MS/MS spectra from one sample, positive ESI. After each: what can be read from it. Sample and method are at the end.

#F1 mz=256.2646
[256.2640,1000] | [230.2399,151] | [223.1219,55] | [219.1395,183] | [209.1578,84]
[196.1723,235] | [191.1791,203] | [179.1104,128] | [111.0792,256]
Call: Best ion formula, uncertain: C16H34NO+. This scan alone may not settle the call. Elutes at 570 s.

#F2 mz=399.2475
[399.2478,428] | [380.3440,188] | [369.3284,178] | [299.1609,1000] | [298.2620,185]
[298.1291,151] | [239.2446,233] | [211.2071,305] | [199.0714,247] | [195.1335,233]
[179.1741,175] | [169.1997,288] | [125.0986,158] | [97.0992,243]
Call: Best ion formula, uncertain: C18H40O7P+. This scan alone may not settle the call. Elutes at 534 s.

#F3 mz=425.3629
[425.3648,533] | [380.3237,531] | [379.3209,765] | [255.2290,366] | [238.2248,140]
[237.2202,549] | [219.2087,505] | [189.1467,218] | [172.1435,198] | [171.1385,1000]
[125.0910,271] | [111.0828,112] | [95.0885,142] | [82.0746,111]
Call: Best ion formula, uncertain: C26H49O4+. Estimated probability 0.63. Elutes at 539 s.
Peak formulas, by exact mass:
  171.1385: C10H19O2+
  189.1467: C10H21O3+
  219.2087: C16H27+
  237.2202: C16H29O+
  379.3209: C24H43O3+
  425.3648: C26H49O4+ precursor

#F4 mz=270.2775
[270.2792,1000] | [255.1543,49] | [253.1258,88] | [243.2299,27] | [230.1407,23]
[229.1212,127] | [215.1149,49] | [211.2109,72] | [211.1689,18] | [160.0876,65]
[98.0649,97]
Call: The ion is C17H36NO+. This scan alone may not settle the call. Elutes at 531 s.

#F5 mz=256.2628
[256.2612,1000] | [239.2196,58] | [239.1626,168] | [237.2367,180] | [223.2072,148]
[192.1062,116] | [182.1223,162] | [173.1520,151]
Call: Best ion formula, uncertain: C16H34NO+. Elutes at 526 s.

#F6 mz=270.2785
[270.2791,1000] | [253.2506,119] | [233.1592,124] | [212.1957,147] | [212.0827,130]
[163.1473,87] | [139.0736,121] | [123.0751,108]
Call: Best ion formula, uncertain: C17H36NO+. Elutes at 564 s.

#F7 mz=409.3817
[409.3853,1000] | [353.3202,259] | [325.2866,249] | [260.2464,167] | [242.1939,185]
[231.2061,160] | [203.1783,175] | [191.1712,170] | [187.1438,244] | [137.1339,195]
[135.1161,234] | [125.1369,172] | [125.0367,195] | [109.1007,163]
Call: Best ion formula, uncertain: C30H49+. Elutes at 554 s.

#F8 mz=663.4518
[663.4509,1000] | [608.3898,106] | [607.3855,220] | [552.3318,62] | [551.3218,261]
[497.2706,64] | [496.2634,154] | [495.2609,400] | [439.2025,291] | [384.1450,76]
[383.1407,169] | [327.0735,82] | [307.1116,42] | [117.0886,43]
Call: [M+H]+ of C42H63O4P, probably Tris(2,4-di-tert-butylphenyl)phosphate, CC(C)(C)c1ccc(OP(=O)(Oc2ccc(C(C)(C)C)cc2C(C)(C)C)Oc2ccc(C(C)(C)C)cc2C(C)(C)C)c(C(C)(C)C)c1. Elutes at 551 s.

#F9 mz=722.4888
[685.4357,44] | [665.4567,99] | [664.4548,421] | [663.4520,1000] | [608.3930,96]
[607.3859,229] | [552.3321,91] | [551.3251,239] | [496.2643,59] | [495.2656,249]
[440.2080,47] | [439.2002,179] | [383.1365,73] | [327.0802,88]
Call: Best ion formula, uncertain: C44H69NO5P+. Estimated probability 0.58. Elutes at 553 s.
Peak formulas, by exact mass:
  439.2002: C26H32O4P+
  495.2656: C30H40O4P+
  496.2643: C29H39NO4P+
  551.3251: C34H48O4P+
  607.3859: C38H56O4P+
  663.4520: C42H64O4P+

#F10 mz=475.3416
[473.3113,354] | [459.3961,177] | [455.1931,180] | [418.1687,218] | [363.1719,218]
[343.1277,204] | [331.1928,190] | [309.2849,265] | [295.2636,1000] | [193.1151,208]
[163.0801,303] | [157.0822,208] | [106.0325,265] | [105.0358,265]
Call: Best ion formula, uncertain: C29H47O5+. This scan alone may not settle the call. Much of the strong signal is not assigned to this ion. Elutes at 531 s.

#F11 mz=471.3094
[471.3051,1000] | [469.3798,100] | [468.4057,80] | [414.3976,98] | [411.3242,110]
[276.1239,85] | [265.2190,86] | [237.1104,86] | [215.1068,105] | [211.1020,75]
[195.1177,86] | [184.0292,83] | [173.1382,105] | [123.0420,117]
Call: Best ion formula, uncertain: C27H44NaO5+. This ion alone may not settle the call. Elutes at 525 s.

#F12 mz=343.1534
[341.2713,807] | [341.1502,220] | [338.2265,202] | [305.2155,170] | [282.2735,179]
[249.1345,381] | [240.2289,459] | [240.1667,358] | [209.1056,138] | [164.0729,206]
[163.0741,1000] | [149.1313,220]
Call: Best ion formula, uncertain: C20H23O5+. Much of the strong signal is not assigned to this ion. Elutes at 533 s.

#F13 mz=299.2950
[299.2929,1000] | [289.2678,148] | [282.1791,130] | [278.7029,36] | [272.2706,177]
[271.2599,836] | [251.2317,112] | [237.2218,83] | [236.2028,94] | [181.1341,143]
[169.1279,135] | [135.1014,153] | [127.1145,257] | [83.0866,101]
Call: Best ion formula, uncertain: C19H39O2+. Much of the strong signal is not assigned to this ion. Elutes at 538 s.

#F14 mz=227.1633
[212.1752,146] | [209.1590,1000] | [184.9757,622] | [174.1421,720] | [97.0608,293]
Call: The ion is C13H23O3+. This scan alone may not settle the call. Much of the strong signal is not assigned to this ion. Elutes at 570 s.

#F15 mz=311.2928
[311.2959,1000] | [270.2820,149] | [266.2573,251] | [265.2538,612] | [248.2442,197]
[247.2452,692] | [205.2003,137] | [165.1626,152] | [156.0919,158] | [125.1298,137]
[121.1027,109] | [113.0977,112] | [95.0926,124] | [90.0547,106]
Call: The ion is C20H39O2+. Much of the strong signal is not assigned to this ion. Elutes at 530 s.

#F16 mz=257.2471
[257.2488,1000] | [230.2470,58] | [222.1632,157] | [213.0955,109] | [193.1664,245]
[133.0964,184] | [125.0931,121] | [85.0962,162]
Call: Best ion formula, uncertain: C16H33O2+. Possibly formed in the source. Elutes at 529 s.

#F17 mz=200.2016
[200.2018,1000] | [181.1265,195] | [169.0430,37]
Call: The ion is C12H26NO+. This scan alone may not settle the call. Elutes at 548 s.

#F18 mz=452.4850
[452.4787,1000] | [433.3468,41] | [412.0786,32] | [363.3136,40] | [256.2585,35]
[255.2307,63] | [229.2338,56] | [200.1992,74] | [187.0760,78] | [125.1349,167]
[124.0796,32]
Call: Best ion formula, uncertain: C30H62NO+. This scan alone may not settle the call. Elutes at 554 s.

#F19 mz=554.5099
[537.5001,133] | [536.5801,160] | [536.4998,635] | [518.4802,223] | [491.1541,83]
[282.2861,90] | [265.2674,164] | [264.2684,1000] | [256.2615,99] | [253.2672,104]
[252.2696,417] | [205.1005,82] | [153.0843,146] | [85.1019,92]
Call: Probably Cer 34:1;O3, C34H67NO4, as [M+H]+. Estimated probability 0.75. Elutes at 575 s.
Peak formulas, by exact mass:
  85.1019: C6H13+
  252.2696: C17H34N+
  256.2615: C16H34NO+
  264.2684: C18H34N+
  536.4998: C34H66NO3+

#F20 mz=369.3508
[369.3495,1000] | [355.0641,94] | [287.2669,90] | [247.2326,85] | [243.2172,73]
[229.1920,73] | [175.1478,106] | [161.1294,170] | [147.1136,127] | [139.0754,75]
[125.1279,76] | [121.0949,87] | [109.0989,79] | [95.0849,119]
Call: Best ion formula, uncertain: C27H45+. Elutes at 577 s.

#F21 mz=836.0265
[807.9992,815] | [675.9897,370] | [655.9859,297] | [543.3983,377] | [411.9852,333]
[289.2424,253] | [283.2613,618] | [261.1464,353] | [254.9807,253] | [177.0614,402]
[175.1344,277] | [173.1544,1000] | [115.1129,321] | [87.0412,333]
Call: Precursor loses C2H4 to 807.9992. Low-mass fragments fit 173.1544 C10H21O2+. Elutes at 539 s.

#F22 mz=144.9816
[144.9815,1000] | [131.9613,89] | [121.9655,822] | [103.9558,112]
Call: Reads as inorganic or metal-containing ion. Estimated probability 0.80. Elutes at 531 s.

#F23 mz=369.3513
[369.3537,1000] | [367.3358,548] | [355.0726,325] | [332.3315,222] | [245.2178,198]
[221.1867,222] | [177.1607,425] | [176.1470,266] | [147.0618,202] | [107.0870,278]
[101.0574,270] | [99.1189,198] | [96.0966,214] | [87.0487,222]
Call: Best ion formula, uncertain: C27H45+. This scan alone may not settle the call. Elutes at 536 s.

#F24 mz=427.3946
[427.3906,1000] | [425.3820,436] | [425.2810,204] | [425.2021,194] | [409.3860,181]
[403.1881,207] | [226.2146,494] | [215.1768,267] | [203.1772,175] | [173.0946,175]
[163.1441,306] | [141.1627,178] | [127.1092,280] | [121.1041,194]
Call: The ion is C30H51O+. This scan alone may not settle the call. Much of the strong signal is not assigned to this ion. Elutes at 524 s.

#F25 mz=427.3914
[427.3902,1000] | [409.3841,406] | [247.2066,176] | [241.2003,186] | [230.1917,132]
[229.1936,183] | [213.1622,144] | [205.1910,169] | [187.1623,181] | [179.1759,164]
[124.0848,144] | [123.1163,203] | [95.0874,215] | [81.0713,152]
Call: The ion is C30H51O+. Elutes at 578 s.

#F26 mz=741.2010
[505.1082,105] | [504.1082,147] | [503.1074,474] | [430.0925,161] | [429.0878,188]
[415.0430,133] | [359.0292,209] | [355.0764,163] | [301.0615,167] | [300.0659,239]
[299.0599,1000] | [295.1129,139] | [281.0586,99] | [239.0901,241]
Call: Reads as siloxane background ion. This scan alone may not settle the call. Estimated probability 0.93. Elutes at 546 s.

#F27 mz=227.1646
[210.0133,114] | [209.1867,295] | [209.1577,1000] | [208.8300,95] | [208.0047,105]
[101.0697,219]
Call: Best ion formula, uncertain: C13H23O3+. This scan alone may not settle the call. Elutes at 528 s.

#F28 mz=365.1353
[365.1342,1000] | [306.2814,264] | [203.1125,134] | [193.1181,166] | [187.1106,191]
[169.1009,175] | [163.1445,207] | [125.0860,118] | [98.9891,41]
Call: Best ion formula, uncertain: C20H22NaO5+. This ion alone may not settle the call. Elutes at 559 s.

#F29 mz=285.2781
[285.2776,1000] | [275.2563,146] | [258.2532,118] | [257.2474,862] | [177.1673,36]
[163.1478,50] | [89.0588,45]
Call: Likely ethyl hexadecanoate, CCCCCCCCCCCCCCCC(=O)OCC or a close isomer (C18H36O2, [M+H]+). Likely class: Fatty Acyls. Estimated probability 0.70. Elutes at 527 s.
Peak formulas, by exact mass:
  257.2474: C16H33O2+
  285.2776: C18H37O2+ precursor
Chance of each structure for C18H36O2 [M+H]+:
  ethyl hexadecanoate, CCCCCCCCCCCCCCCC(=O)OCC, p=0.70
  something else, p=0.30

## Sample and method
Organism: Homo sapiens
Mass spectrometer: maXis
Preparation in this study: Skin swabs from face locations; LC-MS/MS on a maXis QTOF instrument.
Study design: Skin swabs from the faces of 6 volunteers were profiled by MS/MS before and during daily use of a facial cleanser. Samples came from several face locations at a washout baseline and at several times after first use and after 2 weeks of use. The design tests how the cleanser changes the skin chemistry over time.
Sample: time: day 1, 24 hours after first use; material: facial skin swab; treatment: Colgate facial cleanser
Data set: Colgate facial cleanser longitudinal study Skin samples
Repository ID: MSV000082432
